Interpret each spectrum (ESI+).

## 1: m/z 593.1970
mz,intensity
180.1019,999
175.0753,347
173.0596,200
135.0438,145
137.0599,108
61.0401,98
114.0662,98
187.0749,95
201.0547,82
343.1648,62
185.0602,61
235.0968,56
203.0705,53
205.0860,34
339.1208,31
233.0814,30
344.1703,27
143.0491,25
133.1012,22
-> By mass alone: 114.0662 C4H8N3O+. Formula candidates: C27H33N2O13+, score 0.29. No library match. It comes off at 3.9 min.

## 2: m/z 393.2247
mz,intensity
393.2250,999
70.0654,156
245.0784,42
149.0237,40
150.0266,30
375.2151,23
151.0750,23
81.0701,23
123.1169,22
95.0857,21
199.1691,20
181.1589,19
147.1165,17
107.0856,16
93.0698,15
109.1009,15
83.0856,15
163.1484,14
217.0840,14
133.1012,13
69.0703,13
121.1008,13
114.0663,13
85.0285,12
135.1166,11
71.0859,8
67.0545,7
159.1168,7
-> Mass differences fit H2O to 375.2151. By mass alone: 163.1484 C12H19+, 147.1165 C11H15+, 135.1166 C10H15+, 133.1012 C10H13+, 123.1169 C9H15+, 121.1008 C9H13+, 114.0663 C4H8N3O+, 109.1009 C8H13+, 107.0856 C8H11+, 95.0857 C7H11+, 93.0698 C7H9+, 85.0285 C4H5O2+, 83.0856 C6H11+, 81.0701 C6H9+, 70.0654 C4H8N+, 69.0703 C5H9+. Commonly read as 70.0654 (proline immonium), though other structures fit. Formula candidates: C18H29N6O4+, score 0.13. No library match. It comes off at 3.8 min.

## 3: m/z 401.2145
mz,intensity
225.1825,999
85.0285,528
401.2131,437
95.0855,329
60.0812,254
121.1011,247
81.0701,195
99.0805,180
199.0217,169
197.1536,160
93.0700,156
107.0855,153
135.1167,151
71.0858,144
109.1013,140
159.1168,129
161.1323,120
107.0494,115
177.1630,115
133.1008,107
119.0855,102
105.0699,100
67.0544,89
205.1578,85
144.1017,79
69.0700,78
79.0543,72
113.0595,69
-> Likely formula C18H34O8 ([M+Na]+, ion C18H34NaO8+). Another ion of the same compound would help confirm this. Confidence 0.88. It comes off at 4.0 min.
Annotated peaks: 67.0544: C5H7+; 69.0700: C5H9+; 71.0858: C5H11+; 79.0543: C6H7+; 81.0701: C6H9+; 85.0285: C4H5O2+; 93.0700: C7H9+; 95.0855: C7H11+; 99.0805: C6H11O+; 105.0699: C8H9+; 107.0494: C7H7O+; 107.0855: C8H11+; 109.1013: C8H13+; 113.0595: C6H9O2+; 119.0855: C9H11+; 121.1011: C9H13+; 133.1008: C10H13+; 135.1167: C10H15+; 159.1168: C12H15+; 161.1323: C12H17+; 177.1630: C13H21+; 197.1536: C12H21O2+; 199.0217: C6H8NaO6+; 205.1578: C14H21O+; 225.1825: C12H26NaO2+; 401.2131: C18H34NaO8+ precursor

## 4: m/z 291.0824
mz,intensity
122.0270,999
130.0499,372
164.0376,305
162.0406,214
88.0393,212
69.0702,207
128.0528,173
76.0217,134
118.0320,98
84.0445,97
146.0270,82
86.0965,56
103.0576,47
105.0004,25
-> Mass differences fit C5H7NO3 to 162.0406. By mass alone: 130.0499 C5H8NO3+, 88.0393 C3H6NO2+, 86.0965 C5H12N+, 84.0445 C4H6NO+, 69.0702 C5H9+. Formula candidates: C11H19N2O3S2+, score 0.22. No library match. It comes off at 3.8 min.

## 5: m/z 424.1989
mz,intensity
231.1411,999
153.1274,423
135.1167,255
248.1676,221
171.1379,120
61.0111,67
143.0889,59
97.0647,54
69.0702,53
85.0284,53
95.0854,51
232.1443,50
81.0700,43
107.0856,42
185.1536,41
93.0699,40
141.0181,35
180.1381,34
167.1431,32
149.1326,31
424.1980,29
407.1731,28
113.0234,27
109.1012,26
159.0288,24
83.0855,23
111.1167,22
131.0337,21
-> Mass differences fit C6H8O6 to 248.1676. By mass alone: 171.1379 C10H19O2+, 153.1274 C10H17O+, 135.1167 C10H15+, 97.0647 C6H9O+, 95.0854 C7H11+, 85.0284 C4H5O2+, 69.0702 C5H9+. Formula candidates: C18H34NO8S+, score 0.46. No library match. It comes off at 3.8 min.

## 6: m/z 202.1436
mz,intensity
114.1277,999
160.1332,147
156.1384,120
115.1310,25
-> Likely N-Acetylaminooctanoic acid, CCCCCCC(NC(C)=O)C(=O)O (C10H19NO3, [M+H]+). Confidence 0.73. It comes off at 3.8 min.
Annotated peaks: 114.1277: C7H16N+; 156.1384: C9H18NO+; 160.1332: C8H18NO2+
Candidates for C10H19NO3 [M+H]+, with the chance of each: N-Acetylaminooctanoic acid, CCCCCCC(NC(C)=O)C(=O)O: 73%; none of these: 27%

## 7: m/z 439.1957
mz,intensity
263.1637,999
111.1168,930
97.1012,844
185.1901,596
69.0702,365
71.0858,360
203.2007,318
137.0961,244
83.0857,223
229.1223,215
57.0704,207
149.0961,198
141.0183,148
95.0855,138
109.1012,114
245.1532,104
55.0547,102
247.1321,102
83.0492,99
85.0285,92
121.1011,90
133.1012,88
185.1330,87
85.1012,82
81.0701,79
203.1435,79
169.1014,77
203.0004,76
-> Tentative composition C20H32NaO9+. A better scan would help confirm this. Confidence 0.69. It comes off at 3.9 min.
Annotated peaks: 55.0547: C4H7+; 57.0704: C4H9+; 69.0702: C5H9+; 71.0858: C5H11+; 81.0701: C6H9+; 83.0492: C5H7O+; 83.0857: C6H11+; 85.0285: C4H5O2+; 85.1012: C6H13+; 95.0855: C7H11+; 97.1012: C7H13+; 109.1012: C8H13+; 111.1168: C8H15+; 121.1011: C9H13+; 133.1012: C10H13+; 137.0961: C9H13O+; 141.0183: C6H5O4+; 149.0961: C10H13O+; 169.1014: C13H13+; 185.1330: C14H17+; 185.1901: C12H25O+; 203.1435: C14H19O+; 203.2007: C12H27O2+; 229.1223: C15H17O2+; 245.1532: C16H21O2+; 247.1321: C15H19O3+; 263.1637: C16H23O3+

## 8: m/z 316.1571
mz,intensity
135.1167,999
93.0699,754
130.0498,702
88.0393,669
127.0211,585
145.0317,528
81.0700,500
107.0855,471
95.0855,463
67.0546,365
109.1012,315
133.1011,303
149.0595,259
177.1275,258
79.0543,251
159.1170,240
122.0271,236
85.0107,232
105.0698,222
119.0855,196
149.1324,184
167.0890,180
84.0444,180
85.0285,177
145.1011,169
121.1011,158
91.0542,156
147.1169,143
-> Tentative composition C15H26NO4S+. This spectrum alone may not be enough to confirm it. Confidence 0.59. It comes off at 3.9 min.
Annotated peaks: 67.0546: C5H7+; 79.0543: C6H7+; 81.0700: C6H9+; 84.0444: C4H6NO+; 85.0107: C4H5S+; 85.0285: C4H5O2+; 88.0393: C3H6NO2+; 91.0542: C7H7+; 93.0699: C7H9+; 95.0855: C7H11+; 105.0698: C8H9+; 107.0855: C8H11+; 109.1012: C8H13+; 119.0855: C9H11+; 121.1011: C9H13+; 122.0271: C3H8NO2S+; 127.0211: C6H7OS+; 130.0498: C5H8NO3+; 133.1011: C10H13+; 135.1167: C10H15+; 145.0317: C6H9O2S+; 145.1011: C11H13+; 147.1169: C11H15+; 149.0595: C9H9O2+; 149.1324: C11H17+; 159.1170: C12H15+; 167.0890: C10H15S+; 177.1275: C12H17O+

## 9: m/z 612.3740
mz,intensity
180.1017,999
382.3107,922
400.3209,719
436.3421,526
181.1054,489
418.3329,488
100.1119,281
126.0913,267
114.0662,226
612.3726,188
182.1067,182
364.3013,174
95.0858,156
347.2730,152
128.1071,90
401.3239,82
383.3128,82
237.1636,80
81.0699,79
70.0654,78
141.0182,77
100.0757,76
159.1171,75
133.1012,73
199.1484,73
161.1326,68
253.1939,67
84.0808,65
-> Likely formula C32H53NO10 ([M+H]+, ion C32H54NO10+). Likely class: Steroids and steroid derivatives. Confidence 0.87. It comes off at 3.9 min.
Annotated peaks: 70.0654: C4H8N+; 81.0699: C6H9+; 84.0808: C5H10N+; 95.0858: C7H11+; 100.0757: C5H10NO+; 100.1119: C6H14N+; 126.0913: C7H12NO+; 128.1071: C7H14NO+; 133.1012: C10H13+; 141.0182: C6H5O4+; 159.1171: C12H15+; 161.1326: C12H17+; 180.1017: C10H14NO2+; 199.1484: C15H19+; 237.1636: C18H21+; 253.1939: C19H25+; 382.3107: C26H40NO+; 400.3209: C26H42NO2+; 418.3329: C26H44NO3+; 436.3421: C26H46NO4+; 612.3726: C32H54NO10+ precursor

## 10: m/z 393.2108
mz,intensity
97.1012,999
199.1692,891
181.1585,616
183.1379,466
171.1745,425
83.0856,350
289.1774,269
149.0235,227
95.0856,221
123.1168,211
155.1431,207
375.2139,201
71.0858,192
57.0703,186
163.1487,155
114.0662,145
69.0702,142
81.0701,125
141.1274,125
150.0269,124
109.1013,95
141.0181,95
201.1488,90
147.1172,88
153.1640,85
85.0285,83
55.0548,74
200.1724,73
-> Tentative composition C18H33O9+. Another ion of the same compound would help confirm this. Confidence 0.86. It comes off at 3.9 min.
Annotated peaks: 55.0548: C4H7+; 57.0703: C4H9+; 69.0702: C5H9+; 71.0858: C5H11+; 81.0701: C6H9+; 83.0856: C6H11+; 85.0285: C4H5O2+; 95.0856: C7H11+; 97.1012: C7H13+; 109.1013: C8H13+; 123.1168: C9H15+; 141.0181: C6H5O4+; 141.1274: C9H17O+; 147.1172: C11H15+; 149.0235: C8H5O3+; 153.1640: C11H21+; 155.1431: C10H19O+; 163.1487: C12H19+; 171.1745: C11H23O+; 181.1585: C12H21O+; 183.1379: C11H19O2+; 199.1692: C12H23O2+; 201.1488: C11H21O3+

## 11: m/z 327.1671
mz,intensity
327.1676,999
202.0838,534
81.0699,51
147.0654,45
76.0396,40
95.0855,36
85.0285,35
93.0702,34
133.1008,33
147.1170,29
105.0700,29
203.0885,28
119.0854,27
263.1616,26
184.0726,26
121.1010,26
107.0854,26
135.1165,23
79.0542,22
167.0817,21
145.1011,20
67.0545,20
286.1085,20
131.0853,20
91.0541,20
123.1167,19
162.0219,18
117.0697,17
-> Tentative composition C17H24N2NaO3+. Confidence 0.59. It comes off at 3.9 min.
Annotated peaks: 76.0396: C2H6NO2+; 79.0542: C6H7+; 81.0699: C6H9+; 85.0285: C4H5O2+; 93.0702: C7H9+; 95.0855: C7H11+; 105.0700: C8H9+; 107.0854: C8H11+; 119.0854: C9H11+; 121.1010: C9H13+; 133.1008: C10H13+; 135.1165: C10H15+; 147.1170: C11H15+; 184.0726: C10H11NNaO+; 202.0838: C10H13NNaO2+; 327.1676: C17H24N2NaO3+ precursor

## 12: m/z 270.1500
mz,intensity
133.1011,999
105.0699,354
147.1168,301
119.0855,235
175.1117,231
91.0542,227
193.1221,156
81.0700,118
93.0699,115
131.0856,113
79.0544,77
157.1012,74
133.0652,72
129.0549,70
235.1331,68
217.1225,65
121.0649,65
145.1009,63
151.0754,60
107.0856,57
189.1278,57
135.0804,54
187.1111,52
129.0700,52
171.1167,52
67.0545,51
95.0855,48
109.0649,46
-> Tentative composition C17H20NO2+. Another ion of the same compound would help confirm this. Confidence 0.65. It comes off at 3.9 min.
Annotated peaks: 67.0545: C5H7+; 79.0544: C6H7+; 81.0700: C6H9+; 91.0542: C7H7+; 93.0699: C7H9+; 95.0855: C7H11+; 105.0699: C8H9+; 107.0856: C8H11+; 109.0649: C7H9O+; 119.0855: C9H11+; 121.0649: C8H9O+; 129.0700: C10H9+; 131.0856: C10H11+; 133.0652: C9H9O+; 133.1011: C10H13+; 135.0804: C9H11O+; 145.1009: C11H13+; 147.1168: C11H15+; 151.0754: C9H11O2+; 157.1012: C12H13+; 171.1167: C13H15+; 175.1117: C12H15O+; 187.1111: C13H15O+; 189.1278: C13H17O+; 193.1221: C12H17O2+; 217.1225: C14H17O2+

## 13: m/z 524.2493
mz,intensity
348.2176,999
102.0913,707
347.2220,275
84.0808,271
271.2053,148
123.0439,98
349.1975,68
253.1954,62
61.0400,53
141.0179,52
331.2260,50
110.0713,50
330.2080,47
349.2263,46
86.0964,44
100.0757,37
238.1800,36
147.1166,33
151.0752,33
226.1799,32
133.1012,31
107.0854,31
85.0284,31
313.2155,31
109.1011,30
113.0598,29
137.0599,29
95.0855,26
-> Tentative composition C26H38NO10+. A better scan would help confirm this. Confidence 0.70. It comes off at 3.9 min.
Annotated peaks: 84.0808: C5H10N+; 86.0964: C5H12N+; 102.0913: C5H12NO+; 123.0439: C7H7O2+; 141.0179: C6H5O4+; 253.1954: C19H25+; 271.2053: C19H27O+; 331.2260: C21H31O3+; 347.2220: C21H31O4+; 348.2176: C20H30NO4+

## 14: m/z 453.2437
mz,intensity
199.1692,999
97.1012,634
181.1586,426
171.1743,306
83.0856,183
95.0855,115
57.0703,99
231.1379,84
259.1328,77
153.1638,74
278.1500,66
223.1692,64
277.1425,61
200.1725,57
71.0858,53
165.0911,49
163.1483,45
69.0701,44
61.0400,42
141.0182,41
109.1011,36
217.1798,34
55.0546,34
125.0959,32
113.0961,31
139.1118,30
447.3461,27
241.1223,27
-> By mass alone: 171.1743 C11H23O+, 153.1638 C11H21+, 97.1012 C7H13+, 95.0855 C7H11+, 83.0856 C6H11+, 71.0858 C5H11+, 57.0703 C4H9+. Formula candidates: C19H37N2O10+, score 0.29. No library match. It comes off at 3.9 min.

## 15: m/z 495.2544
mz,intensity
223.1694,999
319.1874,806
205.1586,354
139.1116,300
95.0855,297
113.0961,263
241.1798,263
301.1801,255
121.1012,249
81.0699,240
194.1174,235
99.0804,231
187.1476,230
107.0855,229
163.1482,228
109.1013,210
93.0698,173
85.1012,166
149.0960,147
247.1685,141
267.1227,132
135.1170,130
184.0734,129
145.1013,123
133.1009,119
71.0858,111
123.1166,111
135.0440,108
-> By mass alone: 163.1482 C12H19+, 149.0960 C10H13O+, 145.1013 C11H13+, 139.1116 C9H15O+, 135.1170 C10H15+, 133.1009 C10H13+, 123.1166 C9H15+, 121.1012 C9H13+, 113.0961 C7H13O+, 109.1013 C8H13+, 107.0855 C8H11+, 99.0804 C6H11O+, 95.0855 C7H11+, 93.0698 C7H9+, 85.1012 C6H13+, 81.0699 C6H9+, 71.0858 C5H11+. Formula candidates: C21H39N2O11+, score 0.48. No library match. It comes off at 3.8 min.

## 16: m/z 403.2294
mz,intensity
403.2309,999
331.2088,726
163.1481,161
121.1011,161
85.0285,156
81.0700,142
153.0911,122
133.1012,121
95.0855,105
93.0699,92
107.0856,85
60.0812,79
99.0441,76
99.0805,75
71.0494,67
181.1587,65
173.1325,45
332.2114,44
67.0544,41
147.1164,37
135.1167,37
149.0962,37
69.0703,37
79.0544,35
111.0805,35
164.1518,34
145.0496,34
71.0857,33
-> Tentative composition C18H36NaO8+. Confidence 0.63. It comes off at 3.9 min.
Annotated peaks: 67.0544: C5H7+; 69.0703: C5H9+; 71.0494: C4H7O+; 71.0857: C5H11+; 79.0544: C6H7+; 81.0700: C6H9+; 85.0285: C4H5O2+; 93.0699: C7H9+; 95.0855: C7H11+; 99.0441: C5H7O2+; 99.0805: C6H11O+; 107.0856: C8H11+; 111.0805: C7H11O+; 121.1011: C9H13+; 133.1012: C10H13+; 135.1167: C10H15+; 145.0496: C6H9O4+; 147.1164: C11H15+; 149.0962: C10H13O+; 153.0911: C9H13O2+; 163.1481: C12H19+; 173.1325: C13H17+; 181.1587: C12H21O+; 331.2088: C15H32NaO6+; 403.2309: C18H36NaO8+ precursor
Candidates for C18H36O8 [M+Na]+, with the chance of each: CCC(C)COCCOCCOCCOCCOCCOCCC(=O)O: 19%; CCCCCOCCOCCOCCOCCOCCOCCC(=O)O: 6%; none of these: 75%

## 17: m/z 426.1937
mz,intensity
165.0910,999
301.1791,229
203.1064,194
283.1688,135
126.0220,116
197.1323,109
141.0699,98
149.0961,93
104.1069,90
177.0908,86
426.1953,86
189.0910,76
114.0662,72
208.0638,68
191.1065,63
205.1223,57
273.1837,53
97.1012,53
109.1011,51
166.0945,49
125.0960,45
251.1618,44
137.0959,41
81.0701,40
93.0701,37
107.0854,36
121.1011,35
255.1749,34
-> Likely formula C21H31NO6S ([M+H]+, ion C21H32NO6S+). Confidence 0.81. It comes off at 3.9 min.
Annotated peaks: 81.0701: C6H9+; 97.1012: C7H13+; 104.1069: C5H14NO+; 109.1011: C8H13+; 125.0960: C8H13O+; 126.0220: C2H8NO3S+; 137.0959: C9H13O+; 141.0699: C11H9+; 149.0961: C10H13O+; 165.0910: C10H13O2+; 177.0908: C11H13O2+; 189.0910: C12H13O2+; 191.1065: C12H15O2+; 197.1323: C15H17+; 203.1064: C13H15O2+; 205.1223: C13H17O2+; 208.0638: C7H14NO4S+; 273.1837: C18H25O2+; 283.1688: C19H23O2+; 301.1791: C19H25O3+; 426.1953: C21H32NO6S+ precursor

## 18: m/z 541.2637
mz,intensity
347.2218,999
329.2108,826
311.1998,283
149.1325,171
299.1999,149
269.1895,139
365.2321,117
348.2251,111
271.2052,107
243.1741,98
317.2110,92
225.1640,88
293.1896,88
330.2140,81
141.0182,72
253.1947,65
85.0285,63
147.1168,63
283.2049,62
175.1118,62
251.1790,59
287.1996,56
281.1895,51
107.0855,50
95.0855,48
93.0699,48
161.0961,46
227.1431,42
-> [M+H]+ of C27H40O11; a weak lead is CC12CCC(OC3OC(C(=O)O)C(O)C(O)C3O)CC1CCC1C2C(=O)CC2(C)C1CCC2(O)C(=O)CO or something close to it. Confidence 0.52. It comes off at 3.8 min.
Annotated peaks: 85.0285: C4H5O2+; 93.0699: C7H9+; 95.0855: C7H11+; 107.0855: C8H11+; 141.0182: C6H5O4+; 147.1168: C11H15+; 149.1325: C11H17+; 161.0961: C11H13O+; 175.1118: C12H15O+; 225.1640: C17H21+; 227.1431: C16H19O+; 243.1741: C17H23O+; 251.1790: C19H23+; 253.1947: C19H25+; 269.1895: C19H25O+; 271.2052: C19H27O+; 281.1895: C20H25O+; 283.2049: C20H27O+; 287.1996: C19H27O2+; 293.1896: C21H25O+; 299.1999: C20H27O2+; 311.1998: C21H27O2+; 317.2110: C20H29O3+; 329.2108: C21H29O3+; 347.2218: C21H31O4+; 365.2321: C21H33O5+
Candidates for C27H40O11 [M+H]+, with the chance of each: CC12CCC(OC3OC(C(=O)O)C(O)C(O)C3O)CC1CCC1C2C(=O)CC2(C)C1CCC2(O)C(=O)CO: 33%; CC12CCC(O)CC1CCC1C2C(=O)CC2(C)C1CCC2(O)C(=O)COC1OC(C(=O)O)C(O)C(O)C1O: 23%; none of these: 44%

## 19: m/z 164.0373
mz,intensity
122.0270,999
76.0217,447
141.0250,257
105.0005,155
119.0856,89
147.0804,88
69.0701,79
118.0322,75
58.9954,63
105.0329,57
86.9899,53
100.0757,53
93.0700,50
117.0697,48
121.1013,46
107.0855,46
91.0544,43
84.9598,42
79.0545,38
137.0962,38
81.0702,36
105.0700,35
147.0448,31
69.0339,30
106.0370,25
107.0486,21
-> [M+H]+ of C5H9NO3S; probably N-acetyl-l-cysteine, CC(=O)NC(CS)C(=O)O or a near isomer. Likely class: Carboxylic acids and derivatives. Confidence 0.72. It comes off at 3.8 min.
Annotated peaks: 58.9954: C2H3S+; 69.0701: C5H9+; 76.0217: C2H6NS+; 86.9899: C3H3OS+; 100.0757: C5H10NO+; 105.0005: C3H5O2S+; 118.0322: C4H8NOS+; 122.0270: C3H8NO2S+
Candidates for C5H9NO3S [M+H]+, with the chance of each: N-acetyl-l-cysteine, CC(=O)NC(CS)C(=O)O: 42%; none of these: 58%

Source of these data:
Source: Homo sapiens
MS platform: Q Exactive
Preparation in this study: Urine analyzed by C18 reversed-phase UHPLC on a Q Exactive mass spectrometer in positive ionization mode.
This injection: method: C18 RP-UHPLC positive mode, Q Exactive; material: urine; clinical group: type 1 diabetes
Study: SEED Grants - - Urine
Tags: GNPS, Urine, SEED Grants, Metabolomics
